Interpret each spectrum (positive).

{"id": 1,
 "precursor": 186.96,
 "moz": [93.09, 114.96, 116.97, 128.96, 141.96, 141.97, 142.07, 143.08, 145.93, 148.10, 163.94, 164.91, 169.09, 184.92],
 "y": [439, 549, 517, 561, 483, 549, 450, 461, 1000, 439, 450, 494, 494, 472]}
Likely inorganic or metal-containing ion. RT = 0.5 min

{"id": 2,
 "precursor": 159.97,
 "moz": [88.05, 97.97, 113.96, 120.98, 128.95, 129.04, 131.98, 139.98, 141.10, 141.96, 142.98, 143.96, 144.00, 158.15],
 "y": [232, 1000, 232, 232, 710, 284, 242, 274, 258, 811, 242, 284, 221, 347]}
Likely inorganic or metal-containing ion. RT = 0.8 min

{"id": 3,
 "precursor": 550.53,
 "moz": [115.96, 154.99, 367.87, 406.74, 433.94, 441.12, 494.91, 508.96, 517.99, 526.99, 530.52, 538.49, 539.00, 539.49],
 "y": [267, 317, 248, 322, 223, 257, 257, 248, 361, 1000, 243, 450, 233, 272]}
Likely inorganic or metal-containing ion. RT = 1.5 min

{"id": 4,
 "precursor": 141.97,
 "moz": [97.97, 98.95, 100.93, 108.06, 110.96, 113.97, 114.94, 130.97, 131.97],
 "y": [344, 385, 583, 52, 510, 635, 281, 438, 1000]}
Likely inorganic or metal-containing ion. RT = 4.9 min

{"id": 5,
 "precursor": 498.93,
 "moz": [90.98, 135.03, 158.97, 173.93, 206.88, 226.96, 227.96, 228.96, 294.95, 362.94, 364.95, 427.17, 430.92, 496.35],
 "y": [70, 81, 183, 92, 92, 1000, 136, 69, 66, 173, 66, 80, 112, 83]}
Likely inorganic or metal-containing ion. RT = 10.1 min

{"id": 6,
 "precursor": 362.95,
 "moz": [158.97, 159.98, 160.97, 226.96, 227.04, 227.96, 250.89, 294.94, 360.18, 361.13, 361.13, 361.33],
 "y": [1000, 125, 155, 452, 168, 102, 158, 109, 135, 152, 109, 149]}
Likely inorganic or metal-containing ion. RT = 10.1 min

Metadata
Study organism: Homo sapiens
MS platform: maXis
Study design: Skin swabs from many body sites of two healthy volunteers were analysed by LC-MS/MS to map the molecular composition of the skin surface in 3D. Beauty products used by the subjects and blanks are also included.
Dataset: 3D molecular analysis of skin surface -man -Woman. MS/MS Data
